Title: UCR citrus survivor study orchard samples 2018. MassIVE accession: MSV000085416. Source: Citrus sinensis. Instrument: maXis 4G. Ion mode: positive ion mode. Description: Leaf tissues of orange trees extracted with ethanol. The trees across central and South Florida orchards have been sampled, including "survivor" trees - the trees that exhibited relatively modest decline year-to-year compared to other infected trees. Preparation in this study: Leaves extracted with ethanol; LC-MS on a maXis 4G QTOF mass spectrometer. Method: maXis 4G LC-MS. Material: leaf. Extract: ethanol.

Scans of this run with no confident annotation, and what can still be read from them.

{"id": 1, "parent_mz": 455.2404, "rt_seconds": 404, "msms": [[97.0238, 2], [151.0498, 1], [165.0601, 1], [180.0657, 1], [197.0600, 2, "C13H9O2+"], [201.1618, 1], [202.1658, 1], [203.0243, 2], [213.0551, 4, "C13H9O3+"], [225.1109, 2], [225.1858, 4, "C14H25O2+"], [229.0860, 24, "C14H13O3+"], [230.0903, 5], [257.0297, 2], [271.1116, 1], [279.8518, 1], [280.1212, 1], [288.9966, 1], [291.1942, 9], [292.2055, 2], [297.1930, 2], [307.0439, 1], [313.1636, 3, "C16H25O6+"], [323.1561, 1], [325.1755, 1], [340.0892, 2], [359.1696, 2], [382.0485, 2], [383.0042, 1], [391.1638, 1], [392.9631, 2], [394.3074, 1], [433.8448, 2], [453.2162, 2], [453.2721, 2], [455.2427, 100, "C25H36NaO6+ precursor"]]}
Ion formula probably C25H36NaO6+. Estimated probability 0.89.

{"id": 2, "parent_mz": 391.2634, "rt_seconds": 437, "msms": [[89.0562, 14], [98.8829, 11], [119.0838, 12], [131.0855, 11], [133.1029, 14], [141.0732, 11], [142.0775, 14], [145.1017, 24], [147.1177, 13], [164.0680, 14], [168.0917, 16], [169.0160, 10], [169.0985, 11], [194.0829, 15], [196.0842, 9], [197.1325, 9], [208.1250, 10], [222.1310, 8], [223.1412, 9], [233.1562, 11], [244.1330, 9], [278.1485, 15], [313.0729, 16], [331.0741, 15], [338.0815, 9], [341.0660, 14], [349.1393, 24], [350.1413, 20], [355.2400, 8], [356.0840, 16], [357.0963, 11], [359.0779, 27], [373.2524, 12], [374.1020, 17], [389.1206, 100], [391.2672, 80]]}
Precursor loses H2O to 373.2524. Low-mass fragments fit 145.1017 C11H13+, 131.0855 C10H11+.

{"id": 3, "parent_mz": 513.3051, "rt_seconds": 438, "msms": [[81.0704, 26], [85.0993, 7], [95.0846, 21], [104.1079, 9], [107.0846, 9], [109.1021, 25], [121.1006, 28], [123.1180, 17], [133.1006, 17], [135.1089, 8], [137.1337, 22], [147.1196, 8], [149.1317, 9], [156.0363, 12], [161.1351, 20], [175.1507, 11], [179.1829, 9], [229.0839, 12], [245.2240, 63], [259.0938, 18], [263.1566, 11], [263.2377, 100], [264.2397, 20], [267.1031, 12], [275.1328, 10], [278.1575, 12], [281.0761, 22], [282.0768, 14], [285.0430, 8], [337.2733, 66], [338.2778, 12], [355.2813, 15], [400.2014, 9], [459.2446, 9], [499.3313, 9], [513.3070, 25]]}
Precursor loses C6H8O6 to 337.2733. Low-mass fragments fit 81.0704 C6H9+.
